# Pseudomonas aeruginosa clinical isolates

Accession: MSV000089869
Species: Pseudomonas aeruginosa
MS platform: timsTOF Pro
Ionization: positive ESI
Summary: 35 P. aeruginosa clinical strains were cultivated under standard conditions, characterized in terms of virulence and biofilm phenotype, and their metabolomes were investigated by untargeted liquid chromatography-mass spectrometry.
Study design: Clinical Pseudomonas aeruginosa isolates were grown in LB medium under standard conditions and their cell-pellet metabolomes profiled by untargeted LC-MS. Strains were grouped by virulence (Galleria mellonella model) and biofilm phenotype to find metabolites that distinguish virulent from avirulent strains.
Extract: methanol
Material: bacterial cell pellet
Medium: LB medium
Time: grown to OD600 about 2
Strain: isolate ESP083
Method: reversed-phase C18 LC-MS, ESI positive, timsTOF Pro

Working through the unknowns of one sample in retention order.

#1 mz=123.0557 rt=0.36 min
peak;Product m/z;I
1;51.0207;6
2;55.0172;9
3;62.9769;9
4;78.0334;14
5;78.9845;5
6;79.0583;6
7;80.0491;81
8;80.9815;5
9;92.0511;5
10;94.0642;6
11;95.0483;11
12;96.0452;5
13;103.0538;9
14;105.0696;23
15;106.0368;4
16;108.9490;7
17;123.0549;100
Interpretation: [M+H]+ of C6H6N2O, probably Nicotinamide, NC(=O)c1cccnc1. Likely class: Pyridines and derivatives. A better scan would help confirm this. (p = 0.83).
Peak formulas, by exact mass: 123.0549 C6H7N2O+ precursor; 96.0452 C5H6NO+ (loss of HCN); 80.0491 C5H6N+ (loss of HNCO); 78.0334 C5H4N+ (loss of CH3NO); 55.0172 C3H3O+ (loss of C3H4N2)
Candidates for C6H6N2O [M+H]+, with the chance of each: Nicotinamide, NC(=O)c1cccnc1 83%; other 17%

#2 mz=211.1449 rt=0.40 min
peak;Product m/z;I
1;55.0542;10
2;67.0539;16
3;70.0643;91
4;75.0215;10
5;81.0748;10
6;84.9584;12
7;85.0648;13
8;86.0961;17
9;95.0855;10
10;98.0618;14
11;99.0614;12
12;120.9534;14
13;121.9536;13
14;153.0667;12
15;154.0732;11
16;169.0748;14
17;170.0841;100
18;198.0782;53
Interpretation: Best ion formula, uncertain: C11H19N2O2+. A better scan would help confirm this. Some main peaks are unassigned, so the spectrum may be mixed.

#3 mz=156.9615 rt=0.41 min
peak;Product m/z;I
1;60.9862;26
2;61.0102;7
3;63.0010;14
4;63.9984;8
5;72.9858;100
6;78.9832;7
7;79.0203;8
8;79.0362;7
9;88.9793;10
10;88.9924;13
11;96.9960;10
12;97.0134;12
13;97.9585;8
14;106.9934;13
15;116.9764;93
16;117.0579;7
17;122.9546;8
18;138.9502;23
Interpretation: Neutral losses: H2O to 138.9502. No formula scored well. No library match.
